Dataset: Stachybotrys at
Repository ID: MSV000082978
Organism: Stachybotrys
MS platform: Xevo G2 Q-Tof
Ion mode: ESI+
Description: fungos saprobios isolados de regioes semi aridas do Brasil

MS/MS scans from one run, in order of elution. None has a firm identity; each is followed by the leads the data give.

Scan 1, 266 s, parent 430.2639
over 33%: 222.0754 [C11H12NO4+],430.2589 [C25H36NO5+ (precursor)],124.0391 [C6H6NO2+] | 8 to 33%: 204.0648 [C11H10NO3+],223.0791,81.0698 [C6H9+],67.0541 [C5H7+],91.0541 [C7H7+],178.0499 [C9H8NO3+],105.0699 [C8H9+] | up to 8%: 192.0641 [C10H10NO3+],125.0420,412.2050,414.2246 [C24H32NO5+ (CH4 lost)],189.0383,131.0838,106.0282 [C6H4NO+],107.0856 [C8H11+],55.0540 [C4H7+],79.0578,106.0718,176.0713 [C10H10NO2+],231.1387 [C15H19O2+ (C10H17NO3 lost)],177.0420,411.1543,93.0698 [C7H9+],350.1291,148.0754
Call: Best ion formula, uncertain: C25H36NO5+. Confidence 0.89.

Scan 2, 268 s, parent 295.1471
over 33%: 120.0816 [C8H10N+ (C10H9NO2 lost)] | 8 to 33%: 267.1507,193.0499,91.0537 [C7H7+],144.0728,293.1930,222.1315,157.0462,105.0683,133.1003 [C10H13+ (C8H6N2O2 lost)],125.0581,103.0536 [C8H7+ (C10H12N2O2 lost)],169.0961 [C8H13N2O2+ (C10H6 lost)],147.0823,113.0329,95.0869,107.0849 [C8H11+ (C10H8N2O2 lost)] | up to 8%: 260.1041,99.0478,117.0729,221.1159,232.1742,286.1622,83.0487 [C5H7O+],83.0849 [C6H11+],109.0622,115.0577,191.1769
Call: C18H19N2O2+; most likely C18H18N2O2 as [M+H]+. No structure assigned. This scan alone may not settle the call. Confidence 0.78.

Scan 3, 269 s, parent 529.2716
over 33%: 227.1175 [C14H15N2O+],255.1125 [C15H15N2O2+],283.1082 [C16H15N2O3+],229.1537 [C11H21N2O3+],380.1611 | 8 to 33%: 130.0649 [C9H8N+],284.1125,228.1216,381.1650,256.1172 | up to 8%: 70.0651 [C4H8N+],230.1586,511.2585,131.0676,189.1614,493.2411,158.0597,386.2367,86.0596
Call: Best ion formula, uncertain: C27H37N4O7+. This ion alone may not settle the call. Confidence 0.82.

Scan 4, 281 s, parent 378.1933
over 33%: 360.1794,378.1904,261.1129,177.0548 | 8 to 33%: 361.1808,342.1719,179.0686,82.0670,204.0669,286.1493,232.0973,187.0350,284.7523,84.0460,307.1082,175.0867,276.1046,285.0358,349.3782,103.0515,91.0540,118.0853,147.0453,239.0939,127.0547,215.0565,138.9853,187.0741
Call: Best ion formula, uncertain: C20H28NO6+.

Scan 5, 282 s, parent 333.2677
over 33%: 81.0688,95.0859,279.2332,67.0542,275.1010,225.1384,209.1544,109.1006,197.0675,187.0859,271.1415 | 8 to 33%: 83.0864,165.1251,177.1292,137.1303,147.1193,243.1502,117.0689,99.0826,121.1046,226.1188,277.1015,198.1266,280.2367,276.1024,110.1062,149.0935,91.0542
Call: C18H37O5+; most likely C18H36O5 as [M+H]+. No structure assigned. Much of the strong signal is not assigned to this ion.

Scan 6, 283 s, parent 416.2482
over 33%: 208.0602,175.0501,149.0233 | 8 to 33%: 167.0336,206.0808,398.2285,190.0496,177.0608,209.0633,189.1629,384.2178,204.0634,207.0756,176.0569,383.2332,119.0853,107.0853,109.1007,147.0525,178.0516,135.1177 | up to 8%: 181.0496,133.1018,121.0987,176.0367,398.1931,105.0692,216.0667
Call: Precursor loses CH4O to 384.2178. Low-mass fragments fit 133.1018 C10H13+, 119.0853 C9H11+, 109.1007 C8H13+, 107.0853 C8H11+, 105.0692 C8H9+.

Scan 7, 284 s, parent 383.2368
over 33%: 177.0664 [C9H9N2O2+],383.2327 [C23H31N2O3+ (precursor)],178.0501 [C9H8NO3+] | 8 to 33%: 176.0366,178.0715 | up to 8%: 366.2055 [C23H28NO3+ (NH3 lost)],150.0538 [C8H8NO2+],232.0909,368.2272,300.1543,132.0436 [C8H6NO+],100.0741,107.0844,122.0261,216.0627,109.0992,122.0587,191.1801,223.1009,179.0327,329.1091
Call: C23H31N2O3+; most likely C23H30N2O3 as [M+H]+. No structure assigned. Likely class: Isoindoles and derivatives. Confidence 0.88.
Possible structures for C23H30N2O3 [M+H]+ (probability): CC1CCC2C(C)(C)C(=O)CCC2(C)C12Cc1c(O)cc3c(c1O2)C(N)=NC3 (in silico) (8%) | CC1CCC2C(C)(C)C(=O)CCC2(C)C12Cc1c(O)cc3c(c1O2)CNC3=N (in silico) (5%) | other (87%)

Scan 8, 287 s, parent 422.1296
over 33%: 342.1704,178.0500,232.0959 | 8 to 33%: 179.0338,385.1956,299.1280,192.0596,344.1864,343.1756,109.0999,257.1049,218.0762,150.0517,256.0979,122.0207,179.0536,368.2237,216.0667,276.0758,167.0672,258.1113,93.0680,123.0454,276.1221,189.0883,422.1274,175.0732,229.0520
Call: Candidate ion formulas, none certain: C20H24NO7S+ (score 0.18, explains 75%).
